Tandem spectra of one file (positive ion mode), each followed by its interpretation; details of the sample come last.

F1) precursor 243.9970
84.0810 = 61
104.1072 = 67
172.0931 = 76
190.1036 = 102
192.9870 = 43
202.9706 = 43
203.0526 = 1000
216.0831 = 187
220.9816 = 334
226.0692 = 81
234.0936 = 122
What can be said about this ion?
No confident match or formula. Observed at 15 s.

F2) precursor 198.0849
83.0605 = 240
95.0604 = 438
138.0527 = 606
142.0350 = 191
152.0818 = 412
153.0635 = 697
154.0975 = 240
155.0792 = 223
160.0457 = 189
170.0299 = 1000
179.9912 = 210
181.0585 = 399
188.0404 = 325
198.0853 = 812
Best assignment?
Losses from the precursor: NH3 to 181.0585, HNCO to 155.0792, CH3NO to 153.0635. Small ions: 83.0605 C4H7N2+. Observed at 19 s.

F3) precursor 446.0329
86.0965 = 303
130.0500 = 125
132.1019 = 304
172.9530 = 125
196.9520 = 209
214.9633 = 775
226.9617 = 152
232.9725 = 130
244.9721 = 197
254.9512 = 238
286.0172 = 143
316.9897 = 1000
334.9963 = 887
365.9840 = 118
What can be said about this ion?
Losses from the precursor: C5H7NO3 to 316.9897. Small ions: 132.1019 C6H14NO2+, 130.0500 C5H8NO3+, 86.0965 C5H12N+. Observed at 22 s.

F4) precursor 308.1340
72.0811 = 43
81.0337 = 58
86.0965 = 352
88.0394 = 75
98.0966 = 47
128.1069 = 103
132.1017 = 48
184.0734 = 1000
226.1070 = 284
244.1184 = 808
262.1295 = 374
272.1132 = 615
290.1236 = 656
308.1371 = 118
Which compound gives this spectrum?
Losses from the precursor: H2O to 290.1236, 2 H2O to 272.1132, CH2O2 to 262.1295, CH2O2 + H2O to 244.1184. Small ions: 128.1069 C7H14NO+, 88.0394 C3H6NO2+, 86.0965 C5H12N+, 81.0337 C5H5O+. Observed at 26 s.

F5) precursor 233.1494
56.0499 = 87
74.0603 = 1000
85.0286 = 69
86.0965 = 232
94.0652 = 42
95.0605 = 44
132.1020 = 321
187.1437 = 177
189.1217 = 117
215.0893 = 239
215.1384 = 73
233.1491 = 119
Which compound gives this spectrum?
C10H21N2O4+; most likely C10H20N2O4 as [M+H]+. No structure assigned. Class: Carboxylic acids and derivatives. Confidence 0.96. Observed at 34 s.
Peaks: 56.0499: C3H6N+ (loss of C7H15NO4); 74.0603: C3H8NO+ (loss of C7H13NO3); 85.0286: C4H5O2+ (loss of C6H16N2O2); 86.0965: C5H12N+ (loss of C5H9NO4); 94.0652: C6H8N+ (loss of C4H13NO4); 95.0605: C5H7N2+ (loss of C5H14O4); 132.1020: C6H14NO2+ (loss of C4H7NO2); 187.1437: C9H19N2O2+ (loss of CH2O2); 215.1384: C10H19N2O3+ (loss of H2O); 233.1491: C10H21N2O4+ precursor
Possible structures for C10H20N2O4 [M+H]+ (probability): Threonylleucine, CC(C)CC(NC(=O)C(N)C(C)O)C(=O)O, p=0.30; Thr-Ile, CCC(C)C(NC(=O)C(N)C(C)O)C(=O)O, p=0.10; other, p=0.60

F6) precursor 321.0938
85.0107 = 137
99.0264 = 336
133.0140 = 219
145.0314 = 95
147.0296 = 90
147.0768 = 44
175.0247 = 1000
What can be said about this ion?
Ion formula probably C14H18NaO7+. This ion alone may not settle the call. Confidence 0.88. Observed at 123 s.
Peaks: 133.0140: C4H5O5+ (loss of C10H13NaO2); 147.0296: C5H7O5+ (loss of C9H11NaO2); 175.0247: C6H7O6+ (loss of C8H11NaO)

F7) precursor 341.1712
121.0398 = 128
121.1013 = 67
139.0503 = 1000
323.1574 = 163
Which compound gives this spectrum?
Candidate ion formulas, none certain: C16H25N2O6+ 0.80. The first would be C16H24N2O6 as [M+H]+. If C16H25N2O6+: fragments: 139.0503 C6H7N2O2+, 121.1013 C9H13+, 121.0398 C6H5N2O+. Observed at 139 s.

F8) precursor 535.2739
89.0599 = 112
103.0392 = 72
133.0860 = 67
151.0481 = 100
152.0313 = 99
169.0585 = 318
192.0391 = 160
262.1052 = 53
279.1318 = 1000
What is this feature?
Small ions: 133.0860 C6H13O3+, 103.0392 C4H7O3+, 89.0599 C4H9O2+. Observed at 158 s.

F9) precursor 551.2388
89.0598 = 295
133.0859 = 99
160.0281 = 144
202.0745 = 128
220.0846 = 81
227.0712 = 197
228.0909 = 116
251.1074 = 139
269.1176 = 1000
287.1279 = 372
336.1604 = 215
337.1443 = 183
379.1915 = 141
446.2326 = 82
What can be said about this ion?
Small ions: 133.0859 C6H13O3+, 89.0598 C4H9O2+. Observed at 158 s.

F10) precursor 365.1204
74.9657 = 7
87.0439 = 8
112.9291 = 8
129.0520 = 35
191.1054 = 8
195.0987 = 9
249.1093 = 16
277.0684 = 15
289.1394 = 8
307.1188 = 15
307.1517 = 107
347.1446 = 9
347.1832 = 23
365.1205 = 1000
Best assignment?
C16H22NaO8+; most likely C16H22O8 as [M+Na]+. No structure assigned. Observed at 168 s.

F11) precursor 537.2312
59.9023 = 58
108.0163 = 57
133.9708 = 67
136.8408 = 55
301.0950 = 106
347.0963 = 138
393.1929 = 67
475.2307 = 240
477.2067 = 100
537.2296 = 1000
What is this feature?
The ion is C25H38NaO11+. This scan alone may not settle the call. Observed at 188 s.

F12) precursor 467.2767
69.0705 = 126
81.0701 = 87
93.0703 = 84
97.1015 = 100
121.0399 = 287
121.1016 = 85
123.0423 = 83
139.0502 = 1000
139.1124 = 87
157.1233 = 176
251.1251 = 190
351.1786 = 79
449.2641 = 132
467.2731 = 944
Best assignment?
Small ions: 139.0502 C6H7N2O2+, 121.1016 C9H13+, 97.1015 C7H13+, 93.0703 C7H9+, 81.0701 C6H9+. Candidate ion formulas, none certain: C25H35N6O3+ 0.15. Observed at 228 s.

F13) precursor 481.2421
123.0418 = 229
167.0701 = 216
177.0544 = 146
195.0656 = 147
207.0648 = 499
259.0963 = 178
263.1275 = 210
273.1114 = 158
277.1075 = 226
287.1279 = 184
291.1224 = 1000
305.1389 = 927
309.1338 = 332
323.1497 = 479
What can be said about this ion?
Ion formula probably C25H37O9+. Confidence 0.53. Observed at 243 s.
Peaks: 167.0701: C9H11O3+; 177.0544: C10H9O3+; 195.0656: C10H11O4+; 207.0648: C11H11O4+; 259.0963: C15H15O4+; 263.1275: C15H19O4+; 273.1114: C16H17O4+; 277.1075: C15H17O5+; 287.1279: C17H19O4+ (loss of C8H18O5); 291.1224: C16H19O5+ (loss of C9H18O4); 305.1389: C17H21O5+ (loss of C8H16O4); 309.1338: C16H21O6+ (loss of C9H16O3); 323.1497: C17H23O6+ (loss of C8H14O3)

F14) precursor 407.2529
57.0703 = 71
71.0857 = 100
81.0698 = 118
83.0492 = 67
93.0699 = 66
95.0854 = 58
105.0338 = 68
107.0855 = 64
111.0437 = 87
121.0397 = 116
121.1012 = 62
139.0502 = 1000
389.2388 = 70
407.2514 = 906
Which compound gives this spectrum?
Candidate ion formulas, none certain: C22H35N2O5+ 0.75. The first would be C22H34N2O5 as [M+H]+. If C22H35N2O5+: main product ions: 139.0502 C6H7N2O2+, 121.1012 C9H13+, 121.0397 C6H5N2O+, 111.0437 C6H7O2+, 107.0855 C8H11+, 105.0338 C7H5O+, 95.0854 C7H11+, 93.0699 C7H9+, 83.0492 C5H7O+, 81.0698 C6H9+, 71.0857 C5H11+, 57.0703 C4H9+. Observed at 250 s.

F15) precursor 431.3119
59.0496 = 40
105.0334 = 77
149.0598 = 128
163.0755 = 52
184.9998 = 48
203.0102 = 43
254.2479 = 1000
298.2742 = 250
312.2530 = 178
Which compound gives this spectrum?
Tentatively CCCCCCCCCCCCCC(=O)N(CCO)CCN(CC(=O)O)CC(=O)O or a related isomer (C22H42N2O6, [M+H]+). Class: Carboxylic acids and derivatives. This scan alone may not settle the call. Confidence 0.57. Observed at 290 s.
Peaks: 59.0496: C3H7O+; 105.0334: C7H5O+; 149.0598: C9H9O2+; 163.0755: C10H11O2+; 254.2479: C16H32NO+ (loss of C6H11NO5); 298.2742: C18H36NO2+ (loss of C4H7NO4); 312.2530: C18H34NO3+ (loss of C4H9NO3)
Possible structures for C22H42N2O6 [M+H]+ (probability): CCCCCCCCCCCCCC(=O)N(CCO)CCN(CC(=O)O)CC(=O)O, p=0.57; other, p=0.43

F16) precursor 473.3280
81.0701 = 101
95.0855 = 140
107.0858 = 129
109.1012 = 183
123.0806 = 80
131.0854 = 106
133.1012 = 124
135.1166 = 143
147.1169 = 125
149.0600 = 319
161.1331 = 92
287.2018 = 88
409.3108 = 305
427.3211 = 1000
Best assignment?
C29H45O5+; most likely C29H44O5 as [M+H]+. No structure assigned. Confidence 0.79. Observed at 291 s.
Peaks: 81.0701: C6H9+; 95.0855: C7H11+; 107.0858: C8H11+; 109.1012: C8H13+; 123.0806: C8H11O+; 131.0854: C10H11+; 133.1012: C10H13+; 135.1166: C10H15+; 147.1169: C11H15+; 149.0600: C9H9O2+; 161.1331: C12H17+; 409.3108: C28H41O2+ (loss of CH2O2 + H2O); 427.3211: C28H43O3+ (loss of CH2O2)

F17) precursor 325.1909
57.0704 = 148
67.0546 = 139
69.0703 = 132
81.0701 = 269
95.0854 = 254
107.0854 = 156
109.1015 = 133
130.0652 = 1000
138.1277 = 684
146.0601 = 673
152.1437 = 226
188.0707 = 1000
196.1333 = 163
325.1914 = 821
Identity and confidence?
Ion formula probably C20H25N2O2+. Confidence 0.80. Observed at 304 s.
Peaks: 57.0704: C4H9+; 67.0546: C5H7+; 69.0703: C5H9+; 81.0701: C6H9+; 95.0854: C7H11+; 107.0854: C8H11+; 109.1015: C8H13+; 130.0652: C9H8N+ (loss of C11H17NO2); 138.1277: C9H16N+ (loss of C11H9NO2); 146.0601: C9H8NO+ (loss of C11H17NO); 152.1437: C10H18N+ (loss of C10H7NO2); 188.0707: C11H10NO2+ (loss of C9H15N); 196.1333: C11H18NO2+ (loss of C9H7N); 325.1914: C20H25N2O2+ precursor

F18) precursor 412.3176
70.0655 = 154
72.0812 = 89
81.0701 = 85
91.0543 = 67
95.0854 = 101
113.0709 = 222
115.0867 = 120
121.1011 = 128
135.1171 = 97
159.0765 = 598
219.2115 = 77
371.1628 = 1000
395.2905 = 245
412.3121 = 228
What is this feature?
A weak lead: FA 16:1 amide of citrulline, C22H41N3O4, [M+H]+. Confidence 0.66. Observed at 315 s.
Peaks: 70.0655: C4H8N+; 72.0812: C4H10N+; 81.0701: C6H9+; 91.0543: C7H7+; 95.0854: C7H11+; 113.0709: C5H9N2O+; 115.0867: C5H11N2O+; 121.1011: C9H13+; 135.1171: C10H15+; 159.0765: C6H11N2O3+; 219.2115: C16H27+ (loss of C6H15N3O4); 395.2905: C22H39N2O4+ (loss of NH3)

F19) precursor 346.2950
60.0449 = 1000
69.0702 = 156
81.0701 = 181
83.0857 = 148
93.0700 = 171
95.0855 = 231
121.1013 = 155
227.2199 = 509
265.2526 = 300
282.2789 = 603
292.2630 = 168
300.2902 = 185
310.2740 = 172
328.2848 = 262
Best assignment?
Tentatively N-[(2S,3S,4R)-1,3,4-trihydroxyoctadecan-2-yl]formamide, CCCCCCCCCCCCCCC(O)C(O)C(CO)NC=O or a related isomer (C19H39NO4, [M+H]+). Confidence 0.50. Observed at 322 s.
Peaks: 60.0449: C2H6NO+; 69.0702: C5H9+; 81.0701: C6H9+; 83.0857: C6H11+; 93.0700: C7H9+; 95.0855: C7H11+; 121.1013: C9H13+; 265.2526: C18H33O+ (loss of CH7NO3); 282.2789: C18H36NO+ (loss of CH2O2 + H2O); 292.2630: C19H34NO+ (loss of 3 H2O); 300.2902: C18H38NO2+ (loss of CH2O2); 310.2740: C19H36NO2+ (loss of 2 H2O); 328.2848: C19H38NO3+ (loss of H2O)
Possible structures for C19H39NO4 [M+H]+ (probability): N-[(2S,3S,4R)-1,3,4-trihydroxyoctadecan-2-yl]formamide, CCCCCCCCCCCCCCC(O)C(O)C(CO)NC=O, p=0.11; other, p=0.89

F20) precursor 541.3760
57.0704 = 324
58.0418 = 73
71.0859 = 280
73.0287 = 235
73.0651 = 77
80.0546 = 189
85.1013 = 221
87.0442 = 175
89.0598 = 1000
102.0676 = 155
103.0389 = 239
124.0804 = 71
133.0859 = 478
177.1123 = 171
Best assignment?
Small ions: 133.0859 C6H13O3+, 103.0389 C4H7O3+, 89.0598 C4H9O2+, 87.0442 C4H7O2+, 85.1013 C6H13+, 73.0651 C4H9O+, 73.0287 C3H5O2+, 71.0859 C5H11+, 57.0704 C4H9+. Observed at 353 s.

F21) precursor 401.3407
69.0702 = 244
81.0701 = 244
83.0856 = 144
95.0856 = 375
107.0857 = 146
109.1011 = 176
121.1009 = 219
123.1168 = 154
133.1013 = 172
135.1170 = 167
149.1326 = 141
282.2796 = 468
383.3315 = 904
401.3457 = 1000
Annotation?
Losses from the precursor: H2O to 383.3315. Small ions: 149.1326 C11H17+, 135.1170 C10H15+, 133.1013 C10H13+, 123.1168 C9H15+, 121.1009 C9H13+, 109.1011 C8H13+, 107.0857 C8H11+, 95.0856 C7H11+, 83.0856 C6H11+, 81.0701 C6H9+, 69.0702 C5H9+. Observed at 389 s.

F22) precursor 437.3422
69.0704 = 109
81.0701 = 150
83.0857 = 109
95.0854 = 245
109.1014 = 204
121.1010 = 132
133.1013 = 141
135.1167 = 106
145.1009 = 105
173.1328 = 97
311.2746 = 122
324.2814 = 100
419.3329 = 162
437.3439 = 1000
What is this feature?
The ion is C30H45O2+. This scan alone may not settle the call. Confidence 0.93. Observed at 405 s.
Peaks: 69.0704: C5H9+; 81.0701: C6H9+; 83.0857: C6H11+; 95.0854: C7H11+; 109.1014: C8H13+; 121.1010: C9H13+; 133.1013: C10H13+; 135.1167: C10H15+; 145.1009: C11H13+; 173.1328: C13H17+; 324.2814: C24H36+•; 437.3439: C30H45O2+ precursor

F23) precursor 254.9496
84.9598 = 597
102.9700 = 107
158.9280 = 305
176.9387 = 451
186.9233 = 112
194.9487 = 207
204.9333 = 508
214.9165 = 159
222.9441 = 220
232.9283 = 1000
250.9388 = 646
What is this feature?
Likely inorganic or metal-containing ion. Confidence 0.80. Observed at 621 s.

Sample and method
Organism: Homo sapiens
Instrument: Q Exactive
Study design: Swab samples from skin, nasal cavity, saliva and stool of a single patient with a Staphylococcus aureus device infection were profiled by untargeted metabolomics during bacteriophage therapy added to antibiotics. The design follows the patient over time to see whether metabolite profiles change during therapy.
Sample: clinical group: Staphylococcus aureus device infection; material: skin swab; method: C18 reverse phase, positive ESI, Q Exactive; extract: ethanol-water (1:1); time: day 12; treatment: bacteriophage therapy with antibiotics
Study: Bacteriophage
Keywords: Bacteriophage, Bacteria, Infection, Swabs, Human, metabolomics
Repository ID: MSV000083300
